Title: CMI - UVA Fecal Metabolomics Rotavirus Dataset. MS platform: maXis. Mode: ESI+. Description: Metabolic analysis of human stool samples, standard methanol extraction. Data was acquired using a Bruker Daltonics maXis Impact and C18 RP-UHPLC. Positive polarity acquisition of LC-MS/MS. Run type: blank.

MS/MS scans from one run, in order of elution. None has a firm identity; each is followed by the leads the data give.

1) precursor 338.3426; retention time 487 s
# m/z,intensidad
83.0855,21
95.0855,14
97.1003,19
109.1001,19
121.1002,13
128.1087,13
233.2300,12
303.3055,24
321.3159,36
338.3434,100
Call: The ion is C22H44NO+. A better scan would help confirm this.

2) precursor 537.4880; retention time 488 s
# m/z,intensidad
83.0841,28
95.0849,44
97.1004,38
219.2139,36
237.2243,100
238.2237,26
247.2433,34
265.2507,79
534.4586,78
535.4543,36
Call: Tentative composition C34H65O4+.

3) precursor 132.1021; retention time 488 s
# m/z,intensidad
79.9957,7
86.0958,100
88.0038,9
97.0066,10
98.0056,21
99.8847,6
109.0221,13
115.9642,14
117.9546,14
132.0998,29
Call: [M+H]+ of C6H13NO2; a weak lead is Leucine, CC(C)CC(N)C(=O)O or something close to it. Likely class: Carboxylic acids and derivatives. Confidence 0.51.
Possible structures for C6H13NO2 [M+H]+ (probability): Leucine, CC(C)CC(N)C(=O)O 0.51 | Isoleucine, CCC(C)C(N)C(=O)O 0.07 | not listed 0.42
Assigned peaks: 86.0958 C5H12N+

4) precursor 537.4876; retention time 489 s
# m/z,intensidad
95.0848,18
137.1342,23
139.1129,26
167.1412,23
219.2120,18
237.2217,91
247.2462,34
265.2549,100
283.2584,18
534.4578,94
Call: Tentative composition C34H65O4+. A better scan would help confirm this.

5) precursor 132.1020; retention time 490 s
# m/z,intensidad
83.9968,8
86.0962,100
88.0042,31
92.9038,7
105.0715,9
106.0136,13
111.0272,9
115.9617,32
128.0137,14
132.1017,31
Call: C6H14NO2+; most likely C6H13NO2 as [M+H]+. No structure assigned. Likely class: Carboxylic acids and derivatives. A better scan would help confirm this. Confidence 0.93.
Possible structures for C6H13NO2 [M+H]+ (probability): Leucine, CC(C)CC(N)C(=O)O 0.16 | Isoleucine, CCC(C)C(N)C(=O)O 0.04 | not listed 0.80
Assigned peaks: 86.0962 C5H12N+ | 132.1017 C6H14NO2+ precursor

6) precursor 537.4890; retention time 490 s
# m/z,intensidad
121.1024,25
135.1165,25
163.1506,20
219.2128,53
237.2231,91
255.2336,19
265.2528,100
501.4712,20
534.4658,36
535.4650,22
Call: The ion is C34H65O4+. A better scan would help confirm this.

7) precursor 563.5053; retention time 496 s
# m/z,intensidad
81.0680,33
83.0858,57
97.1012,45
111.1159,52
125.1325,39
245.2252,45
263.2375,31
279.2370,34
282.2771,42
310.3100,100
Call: Tentative composition C36H67O4+. A better scan would help confirm this.

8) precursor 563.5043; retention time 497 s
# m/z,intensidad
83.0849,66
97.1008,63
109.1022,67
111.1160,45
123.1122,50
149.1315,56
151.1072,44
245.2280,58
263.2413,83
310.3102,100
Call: Tentative composition C36H67O4+. A better scan would help confirm this. Much of the strong signal is not assigned to this ion.
